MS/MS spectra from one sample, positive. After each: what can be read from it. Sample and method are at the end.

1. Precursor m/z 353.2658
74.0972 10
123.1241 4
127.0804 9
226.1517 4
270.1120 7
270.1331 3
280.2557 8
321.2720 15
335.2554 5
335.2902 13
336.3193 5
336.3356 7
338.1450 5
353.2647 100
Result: Losses from the precursor: H2O to 335.2554. By mass alone: 74.0972 C4H12N+. Retention time: 118 s.

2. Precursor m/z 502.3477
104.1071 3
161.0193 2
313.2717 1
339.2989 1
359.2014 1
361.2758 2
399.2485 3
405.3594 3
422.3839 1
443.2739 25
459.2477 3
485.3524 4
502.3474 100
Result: Losses from the precursor: C3H9N to 443.2739. By mass alone: 104.1071 C5H14NO+. Retention time: 99 s.

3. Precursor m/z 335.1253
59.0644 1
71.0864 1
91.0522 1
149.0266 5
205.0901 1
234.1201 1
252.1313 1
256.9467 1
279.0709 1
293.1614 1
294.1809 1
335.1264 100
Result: Ion formula probably C19H20NaO4+. Retention time: 126 s.

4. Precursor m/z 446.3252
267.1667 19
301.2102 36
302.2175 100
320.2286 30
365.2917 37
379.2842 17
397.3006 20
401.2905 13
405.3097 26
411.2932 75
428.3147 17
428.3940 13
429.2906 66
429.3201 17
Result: Ion formula probably C27H44NO4+. A better scan would help confirm this. Retention time: 89 s.

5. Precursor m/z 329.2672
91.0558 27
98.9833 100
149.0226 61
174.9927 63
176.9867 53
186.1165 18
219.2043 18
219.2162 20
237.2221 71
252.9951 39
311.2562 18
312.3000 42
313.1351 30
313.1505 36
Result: Ion formula C19H37O4+; adduct and structure open. A better scan would help confirm this. Retention time: 115 s.

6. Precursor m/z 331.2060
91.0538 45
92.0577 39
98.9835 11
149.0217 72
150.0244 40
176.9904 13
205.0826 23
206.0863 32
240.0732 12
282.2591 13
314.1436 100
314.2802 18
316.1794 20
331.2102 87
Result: By mass alone: 91.0538 C7H7+. Possible markers: 91.0538 (benzyl or tropylium). Retention time: 120 s.

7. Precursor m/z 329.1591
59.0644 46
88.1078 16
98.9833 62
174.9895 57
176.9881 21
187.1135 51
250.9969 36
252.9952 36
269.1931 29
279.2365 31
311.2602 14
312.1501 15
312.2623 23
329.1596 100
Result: Unassigned. Retention time: 84 s.

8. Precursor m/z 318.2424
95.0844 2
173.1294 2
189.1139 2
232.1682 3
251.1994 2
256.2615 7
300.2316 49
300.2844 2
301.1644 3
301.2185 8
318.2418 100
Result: Likely formula C20H31NO2 ([M+H]+, ion C20H32NO2+). Estimated probability 0.74. Retention time: 87 s.
Annotated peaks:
m/z 318.2418 C20H32NO2+ precursor
m/z 300.2316 C20H30NO+
m/z 251.1994 C16H27O2+
m/z 232.1682 C15H22NO+

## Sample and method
Organism: Mus musculus
Sample metadata: material: macrophages; method: QTOF positive mode; genotype: RAGE knockout; treatment: BSA (control)
Title: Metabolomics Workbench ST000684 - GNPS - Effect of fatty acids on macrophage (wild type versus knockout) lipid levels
